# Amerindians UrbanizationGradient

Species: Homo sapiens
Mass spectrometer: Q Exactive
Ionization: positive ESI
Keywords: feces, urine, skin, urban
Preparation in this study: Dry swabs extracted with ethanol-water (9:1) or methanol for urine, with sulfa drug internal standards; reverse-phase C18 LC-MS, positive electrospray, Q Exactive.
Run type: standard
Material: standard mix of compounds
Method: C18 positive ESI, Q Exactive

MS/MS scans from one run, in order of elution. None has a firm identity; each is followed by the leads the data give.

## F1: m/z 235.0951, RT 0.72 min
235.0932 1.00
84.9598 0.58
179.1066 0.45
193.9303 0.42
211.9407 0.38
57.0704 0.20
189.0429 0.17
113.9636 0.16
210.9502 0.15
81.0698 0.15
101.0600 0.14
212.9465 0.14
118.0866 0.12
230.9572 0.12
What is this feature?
Fragments with one fitting formula: 118.0866 C5H12NO2+, 101.0600 C5H9O2+, 81.0698 C6H9+, 57.0704 C4H9+.

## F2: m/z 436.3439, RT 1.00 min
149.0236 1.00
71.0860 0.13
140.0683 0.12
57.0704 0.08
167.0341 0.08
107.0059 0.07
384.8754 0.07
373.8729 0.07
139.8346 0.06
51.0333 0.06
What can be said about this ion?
Likely formula C26H42O4 ([M+NH4]+, ion C26H46NO4+).
Fragment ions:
  57.0704 C4H9+
  71.0860 C5H11+
  149.0236 C8H5O3+
  167.0341 C8H7O4+
Structure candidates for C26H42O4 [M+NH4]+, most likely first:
  Dinonyl phthalate, CCCCCCCCCOC(=O)c1ccccc1C(=O)OCCCCCCCCC: 0.11
  Octyl decyl phthalate, CCCCCCCCCCOC(=O)c1ccccc1C(=O)OCCCCCCCC: 0.05
  1-O-heptyl 2-O-undecyl benzene-1,2-dicarboxylate, CCCCCCCCCCCOC(=O)c1ccccc1C(=O)OCCCCCCC: 0.04
  bis(2-ethylheptyl) benzene-1,2-dicarboxylate, CCCCCC(CC)COC(=O)c1ccccc1C(=O)OCC(CC)CCCCC: 0.03
  not listed: 0.77

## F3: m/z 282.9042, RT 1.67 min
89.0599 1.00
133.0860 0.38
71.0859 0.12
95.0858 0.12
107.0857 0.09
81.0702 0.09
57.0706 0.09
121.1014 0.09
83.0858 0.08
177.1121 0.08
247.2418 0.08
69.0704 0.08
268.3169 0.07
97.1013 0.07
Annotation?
Fragments with one fitting formula: 81.0702 C6H9+, 71.0859 C5H11+, 69.0704 C5H9+, 57.0706 C4H9+.

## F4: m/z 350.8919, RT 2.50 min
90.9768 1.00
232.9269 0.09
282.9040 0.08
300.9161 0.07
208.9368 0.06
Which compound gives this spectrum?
Likely inorganic or metal-containing ion.

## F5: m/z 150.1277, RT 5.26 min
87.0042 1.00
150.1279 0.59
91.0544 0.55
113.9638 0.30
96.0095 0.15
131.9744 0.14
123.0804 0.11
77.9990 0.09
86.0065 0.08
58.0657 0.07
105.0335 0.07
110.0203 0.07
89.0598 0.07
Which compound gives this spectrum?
Ion formula C10H16N+; adduct and structure open. Much of the strong signal is not assigned to this ion.

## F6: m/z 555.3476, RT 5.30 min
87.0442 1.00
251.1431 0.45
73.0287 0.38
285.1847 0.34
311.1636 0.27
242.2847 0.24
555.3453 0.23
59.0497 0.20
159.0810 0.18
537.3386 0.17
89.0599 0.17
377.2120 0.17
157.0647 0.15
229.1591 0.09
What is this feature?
Losses from the precursor: H2O to 537.3386. Candidate ion formulas, none certain: C37H47O4+ 0.88. Assuming C37H47O4+: main product ions: 537.3386 C37H45O3+, 377.2120 C25H29O3+, 311.1636 C20H23O3+, 285.1847 C19H25O2+, 251.1431 C18H19O+, 229.1591 C16H21O+, 159.0810 C11H11O+, 157.0647 C11H9O+, 87.0442 C4H7O2+, 73.0287 C3H5O2+, 59.0497 C3H7O+.

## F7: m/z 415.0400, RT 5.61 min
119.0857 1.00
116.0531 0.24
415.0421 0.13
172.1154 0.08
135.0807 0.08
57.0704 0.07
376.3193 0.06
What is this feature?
Fragments with one fitting formula: 135.0807 C9H11O+, 119.0857 C9H11+, 57.0704 C4H9+.

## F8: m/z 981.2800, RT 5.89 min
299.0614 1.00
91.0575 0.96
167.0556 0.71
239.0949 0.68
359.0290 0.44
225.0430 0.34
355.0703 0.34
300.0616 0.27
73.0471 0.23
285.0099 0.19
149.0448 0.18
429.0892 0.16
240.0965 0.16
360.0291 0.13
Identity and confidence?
Likely siloxane background ion.

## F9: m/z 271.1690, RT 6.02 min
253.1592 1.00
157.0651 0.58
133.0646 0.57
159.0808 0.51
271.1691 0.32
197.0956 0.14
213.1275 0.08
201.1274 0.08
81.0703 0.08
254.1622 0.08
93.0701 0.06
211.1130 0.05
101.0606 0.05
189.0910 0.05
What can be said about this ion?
Likely Estrone, CC12CCC3c4ccc(O)cc4CCC3C1CCC2=O or a close isomer (C18H22O2, [M+H]+). Class: Steroids and steroid derivatives.
Fragment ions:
  81.0703 C6H9+
  93.0701 C7H9+
  101.0606 C5H9O2+
  133.0646 C9H9O+
  157.0651 C11H9O+
  159.0808 C11H11O+
  189.0910 C12H13O2+ (loss of C6H10)
  197.0956 C14H13O+ (loss of C4H10O)
  201.1274 C14H17O+ (loss of C4H6O)
  211.1130 C15H15O+ (loss of C3H8O)
  213.1275 C15H17O+ (loss of C3H6O)
  253.1592 C18H21O+ (loss of H2O)
  271.1691 C18H23O2+ (precursor)
Structure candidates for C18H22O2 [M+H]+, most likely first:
  Estrone, CC12CCC3c4ccc(O)cc4CCC3C1CCC2=O: 0.26
  CC12CCC(=O)C1C1CCc3cc(O)ccc3C1CC2: 0.05
  CC12CCC3c4ccc(O)cc4CCC3C1CC(=O)C2: 0.03
  CC12CCC3c4ccc(O)cc4CCC3C1CC1OC12: 0.03
  not listed: 0.63

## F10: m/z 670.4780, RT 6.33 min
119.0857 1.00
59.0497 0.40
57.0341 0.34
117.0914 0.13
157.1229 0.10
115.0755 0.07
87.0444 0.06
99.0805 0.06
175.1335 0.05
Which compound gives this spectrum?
Fragments with one fitting formula: 157.1229 C9H17O2+, 119.0857 C9H11+, 117.0914 C6H13O2+, 115.0755 C6H11O2+, 99.0805 C6H11O+, 87.0444 C4H7O2+, 59.0497 C3H7O+, 57.0341 C3H5O+. Candidate ion formulas, none certain: C39H64N3O6+ 0.19.

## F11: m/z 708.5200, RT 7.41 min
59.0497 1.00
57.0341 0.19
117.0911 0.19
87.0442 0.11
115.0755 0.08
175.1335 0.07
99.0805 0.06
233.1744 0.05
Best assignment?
Candidate ion formulas, none certain: C44H70NO6+ 0.50; C37H75NO9P+ 0.14. Assuming C44H70NO6+: fragments: 233.1744 C12H25O4+, 175.1335 C9H19O3+, 117.0911 C6H13O2+, 115.0755 C6H11O2+, 99.0805 C6H11O+, 87.0442 C4H7O2+, 59.0497 C3H7O+, 57.0341 C3H5O+.
